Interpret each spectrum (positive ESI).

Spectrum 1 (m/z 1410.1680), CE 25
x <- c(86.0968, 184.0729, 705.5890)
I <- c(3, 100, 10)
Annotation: Probably SM 34:0;O2, C39H81N2O6P, as [2M+H]+. This ion alone may not settle the call. RT = 581 s.
Assigned peaks: 184.0729 C5H15NO4P+

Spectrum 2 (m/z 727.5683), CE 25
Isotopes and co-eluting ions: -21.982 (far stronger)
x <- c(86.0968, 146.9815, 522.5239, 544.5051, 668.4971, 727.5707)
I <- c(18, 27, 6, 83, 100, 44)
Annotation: Composition C39H81N2NaO6P+; not identified further. RT = 582 s.
Assigned peaks: 86.0968 C5H12N+; 146.9815 C2H5NaO4P+; 522.5239 C34H68NO2+; 544.5051 C34H67NNaO2+; 727.5707 C39H81N2NaO6P+ (precursor)

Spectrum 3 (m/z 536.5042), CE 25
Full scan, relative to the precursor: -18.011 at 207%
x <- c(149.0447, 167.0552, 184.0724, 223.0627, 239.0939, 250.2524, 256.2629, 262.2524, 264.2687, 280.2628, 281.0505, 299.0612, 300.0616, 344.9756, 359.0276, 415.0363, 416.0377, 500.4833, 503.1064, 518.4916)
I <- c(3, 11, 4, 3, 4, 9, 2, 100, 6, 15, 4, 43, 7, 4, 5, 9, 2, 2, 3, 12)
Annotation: Tentatively the lipid Cer 34:2;O2 (C34H65NO3, [M+H]+). RT = 581 s.
Assigned peaks: 250.2524 C17H32N+; 262.2524 C18H32N+; 264.2687 C18H34N+; 280.2628 C18H34NO+

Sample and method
Organism: Homo sapiens
MS platform: ABI Sciex 6600 TripleTOF
This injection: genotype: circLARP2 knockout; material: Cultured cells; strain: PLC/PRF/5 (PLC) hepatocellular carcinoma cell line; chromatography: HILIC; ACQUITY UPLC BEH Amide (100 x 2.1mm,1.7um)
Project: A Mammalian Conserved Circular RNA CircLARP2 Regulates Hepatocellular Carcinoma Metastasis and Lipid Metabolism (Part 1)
